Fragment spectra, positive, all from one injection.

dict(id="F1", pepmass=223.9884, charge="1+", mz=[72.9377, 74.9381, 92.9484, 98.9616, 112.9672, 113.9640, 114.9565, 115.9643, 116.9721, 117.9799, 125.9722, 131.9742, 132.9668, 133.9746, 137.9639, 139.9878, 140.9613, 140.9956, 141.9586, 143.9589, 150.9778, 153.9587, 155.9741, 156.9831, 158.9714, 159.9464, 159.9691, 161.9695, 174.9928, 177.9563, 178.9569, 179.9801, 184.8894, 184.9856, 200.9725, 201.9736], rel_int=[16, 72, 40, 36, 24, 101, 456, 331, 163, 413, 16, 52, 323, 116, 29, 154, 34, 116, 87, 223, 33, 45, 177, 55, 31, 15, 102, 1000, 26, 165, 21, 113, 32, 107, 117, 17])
Likely inorganic or metal-containing ion. Estimated probability 0.80. It comes off at 18.2 min.

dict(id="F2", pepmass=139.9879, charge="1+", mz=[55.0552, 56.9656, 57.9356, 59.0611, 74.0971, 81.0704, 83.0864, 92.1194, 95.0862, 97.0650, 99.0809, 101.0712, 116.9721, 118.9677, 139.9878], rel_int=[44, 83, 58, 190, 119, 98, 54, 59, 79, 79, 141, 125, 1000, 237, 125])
Not annotated. It comes off at 18.3 min.

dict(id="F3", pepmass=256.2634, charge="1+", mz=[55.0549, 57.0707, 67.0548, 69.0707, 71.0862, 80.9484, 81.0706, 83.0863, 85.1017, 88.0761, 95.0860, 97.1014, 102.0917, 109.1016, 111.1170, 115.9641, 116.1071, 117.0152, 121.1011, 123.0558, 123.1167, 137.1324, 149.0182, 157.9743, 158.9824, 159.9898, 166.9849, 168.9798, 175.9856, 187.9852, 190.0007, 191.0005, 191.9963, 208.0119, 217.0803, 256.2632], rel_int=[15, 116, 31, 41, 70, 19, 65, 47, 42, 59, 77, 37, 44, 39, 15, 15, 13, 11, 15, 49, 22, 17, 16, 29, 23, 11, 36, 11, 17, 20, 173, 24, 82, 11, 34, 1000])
Composition C16H34NO+; not identified further. Estimated probability 1.00. It comes off at 18.3 min.
Fragment ions: 256.2632 precursor; 137.1324 C10H17+; 123.1167 C9H15+; 121.1011 C9H13+; 116.1071 C6H14NO+; 111.1170 C8H15+; 109.1016 C8H13+; 102.0917 C5H12NO+; 97.1014 C7H13+; 95.0860 C7H11+; 88.0761 C4H10NO+; 85.1017 C6H13+; 83.0863 C6H11+; 81.0706 C6H9+; 71.0862 C5H11+; 69.0707 C5H9+; 67.0548 C5H7+; 57.0707 C4H9+; 55.0549 C4H7+

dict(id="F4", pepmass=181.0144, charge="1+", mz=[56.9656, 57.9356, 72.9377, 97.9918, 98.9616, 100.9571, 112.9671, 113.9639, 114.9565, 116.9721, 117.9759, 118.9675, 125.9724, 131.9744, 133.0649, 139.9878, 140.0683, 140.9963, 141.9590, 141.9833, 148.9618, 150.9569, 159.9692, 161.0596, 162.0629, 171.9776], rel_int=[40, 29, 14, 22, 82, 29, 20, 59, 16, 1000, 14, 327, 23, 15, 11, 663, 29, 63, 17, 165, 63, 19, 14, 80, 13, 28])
Likely inorganic or metal-containing ion. Estimated probability 0.80. It comes off at 18.3 min.

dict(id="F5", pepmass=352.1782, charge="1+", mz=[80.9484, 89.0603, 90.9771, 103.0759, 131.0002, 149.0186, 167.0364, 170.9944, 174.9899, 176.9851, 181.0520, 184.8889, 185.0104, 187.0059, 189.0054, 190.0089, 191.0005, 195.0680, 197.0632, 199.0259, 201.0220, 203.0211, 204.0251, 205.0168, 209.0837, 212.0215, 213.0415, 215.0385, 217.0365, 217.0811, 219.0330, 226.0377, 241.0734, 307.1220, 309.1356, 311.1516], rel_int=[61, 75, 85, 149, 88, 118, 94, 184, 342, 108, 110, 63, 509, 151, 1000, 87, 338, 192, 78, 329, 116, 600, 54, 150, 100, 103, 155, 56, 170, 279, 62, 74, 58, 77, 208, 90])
Likely metal adduct ion. Estimated probability 0.76. It comes off at 18.3 min.

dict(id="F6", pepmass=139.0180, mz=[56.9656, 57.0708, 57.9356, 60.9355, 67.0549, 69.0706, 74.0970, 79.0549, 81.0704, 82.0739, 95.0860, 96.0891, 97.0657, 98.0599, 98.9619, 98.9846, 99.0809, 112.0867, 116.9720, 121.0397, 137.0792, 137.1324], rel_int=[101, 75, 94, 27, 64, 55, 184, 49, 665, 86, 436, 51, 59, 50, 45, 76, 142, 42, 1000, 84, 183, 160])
Unassigned. It comes off at 18.3 min.

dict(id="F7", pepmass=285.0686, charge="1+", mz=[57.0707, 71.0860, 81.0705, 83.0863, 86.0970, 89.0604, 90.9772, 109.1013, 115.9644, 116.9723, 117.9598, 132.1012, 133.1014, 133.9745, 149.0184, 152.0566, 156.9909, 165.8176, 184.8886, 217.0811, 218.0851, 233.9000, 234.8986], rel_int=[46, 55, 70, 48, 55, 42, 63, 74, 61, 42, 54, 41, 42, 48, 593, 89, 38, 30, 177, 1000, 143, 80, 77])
By mass alone: 71.0860 C5H11+. It comes off at 18.4 min.

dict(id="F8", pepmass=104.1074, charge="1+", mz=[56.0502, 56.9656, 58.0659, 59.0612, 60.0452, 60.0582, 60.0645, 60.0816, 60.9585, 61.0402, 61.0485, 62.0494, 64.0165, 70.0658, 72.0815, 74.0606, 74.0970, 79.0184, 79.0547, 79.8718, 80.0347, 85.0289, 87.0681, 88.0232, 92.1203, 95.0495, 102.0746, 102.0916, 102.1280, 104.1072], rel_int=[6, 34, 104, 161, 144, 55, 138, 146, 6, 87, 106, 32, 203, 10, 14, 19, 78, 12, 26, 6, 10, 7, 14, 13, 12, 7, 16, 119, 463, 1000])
Tentative composition C5H14NO+. The call may need more than this one scan. It comes off at 18.4 min.

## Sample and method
Source: Streptomyces nojiriensis
Instrument: Q Exactive HF
Study design: Test upload of LC-MS data from Streptomyces nojiriensis, strain JCM3382, with three runs that appear to be replicates.
Sample metadata: strain: JCM3382
Study: Test upload 20210730 test Data set
